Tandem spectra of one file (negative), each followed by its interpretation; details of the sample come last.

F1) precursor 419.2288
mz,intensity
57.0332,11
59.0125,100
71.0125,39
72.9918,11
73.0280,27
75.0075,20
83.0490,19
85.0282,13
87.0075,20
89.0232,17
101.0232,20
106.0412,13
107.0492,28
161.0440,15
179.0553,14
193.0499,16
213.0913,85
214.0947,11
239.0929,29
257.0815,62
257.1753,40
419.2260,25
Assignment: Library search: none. No formula scored well. Low-mass fragments fit 106.0412 C5H4N3-. Collision energy 27.5.

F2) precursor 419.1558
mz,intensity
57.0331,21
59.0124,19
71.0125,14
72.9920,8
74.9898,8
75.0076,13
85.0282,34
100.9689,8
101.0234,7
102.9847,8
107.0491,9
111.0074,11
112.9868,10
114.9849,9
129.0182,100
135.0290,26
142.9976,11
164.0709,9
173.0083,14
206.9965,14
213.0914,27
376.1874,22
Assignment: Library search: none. Candidate ion formulas, none certain: C20H24FN4O3S- (83% of fragment height). The first would be C20H25FN4O3S as [M-H]-. Under C20H24FN4O3S-: fragments: 173.0083 C7H6FO2S-, 142.9976 C6H4FOS-, 135.0290 C5H8FOS-, 129.0182 C6H6FS-, 112.9868 C5H2FS-. Collision energy 27.5.

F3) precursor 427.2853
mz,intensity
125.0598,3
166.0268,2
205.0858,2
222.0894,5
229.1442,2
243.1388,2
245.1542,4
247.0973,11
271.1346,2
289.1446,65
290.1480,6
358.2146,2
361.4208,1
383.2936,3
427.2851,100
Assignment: Likely formula C27H40O4 ([M-H]-, ion C27H39O4-). Estimated probability 0.76. Collision energy 27.5.
Peak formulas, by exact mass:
m/z 427.2851 precursor
m/z 289.1446 C17H21O4-
m/z 247.0973 C14H15O4-
m/z 245.1542 C16H21O2-

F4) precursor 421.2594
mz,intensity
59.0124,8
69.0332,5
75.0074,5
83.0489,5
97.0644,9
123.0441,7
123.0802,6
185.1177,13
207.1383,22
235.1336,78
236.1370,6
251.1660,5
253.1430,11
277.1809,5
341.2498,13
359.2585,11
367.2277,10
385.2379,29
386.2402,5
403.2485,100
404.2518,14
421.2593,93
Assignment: Likely formula C24H38O6 ([M-H]-, ion C24H37O6-). Collision energy 27.5.

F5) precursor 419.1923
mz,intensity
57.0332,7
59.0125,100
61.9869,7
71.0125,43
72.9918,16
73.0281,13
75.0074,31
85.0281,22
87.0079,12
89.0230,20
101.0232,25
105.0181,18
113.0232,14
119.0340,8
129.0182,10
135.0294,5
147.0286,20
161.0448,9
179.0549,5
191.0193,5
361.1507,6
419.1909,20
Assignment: Likely formula C19H32O10 ([M-H]-, ion C19H31O10-). Collision energy 27.5.

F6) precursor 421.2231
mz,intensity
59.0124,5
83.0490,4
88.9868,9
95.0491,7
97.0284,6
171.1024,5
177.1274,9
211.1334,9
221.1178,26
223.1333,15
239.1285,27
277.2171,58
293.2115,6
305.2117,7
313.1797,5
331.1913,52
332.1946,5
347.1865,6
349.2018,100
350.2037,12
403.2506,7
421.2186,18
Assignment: Likely formula C23H34O7 ([M-H]-, ion C23H33O7-). Estimated probability 0.77. Collision energy 27.5.
Peak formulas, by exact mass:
m/z 349.2018 C20H29O5- loss of C3H4O2
m/z 347.1865 C20H27O5- loss of C3H6O2
m/z 331.1913 C20H27O4- loss of C3H6O3
m/z 277.2171 C18H29O2-
m/z 239.1285 C13H19O4-
m/z 221.1178 C13H17O3-
m/z 171.1024 C9H15O3-

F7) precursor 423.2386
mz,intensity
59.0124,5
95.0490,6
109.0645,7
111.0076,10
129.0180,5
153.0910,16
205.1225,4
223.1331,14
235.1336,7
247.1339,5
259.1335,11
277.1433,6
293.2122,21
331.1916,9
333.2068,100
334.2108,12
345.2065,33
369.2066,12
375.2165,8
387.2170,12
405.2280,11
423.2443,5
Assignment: Likely formula C23H36O7 ([M-H]-, ion C23H35O7-). Collision energy 27.5.

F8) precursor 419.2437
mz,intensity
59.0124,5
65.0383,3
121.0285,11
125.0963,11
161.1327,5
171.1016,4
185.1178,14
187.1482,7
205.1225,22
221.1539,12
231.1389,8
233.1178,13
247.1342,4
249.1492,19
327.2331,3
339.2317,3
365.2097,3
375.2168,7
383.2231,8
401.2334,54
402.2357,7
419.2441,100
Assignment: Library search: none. No formula scored well. Losses from the precursor: H2O to 401.2334, 2 H2O to 383.2231. Collision energy 27.5.

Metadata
Species named by the depositors: Passiflora edulis
Acquired on: Q Exactive
Title: Reference metabolome of Passiflora edulis, several tissues, redundant spectra removed
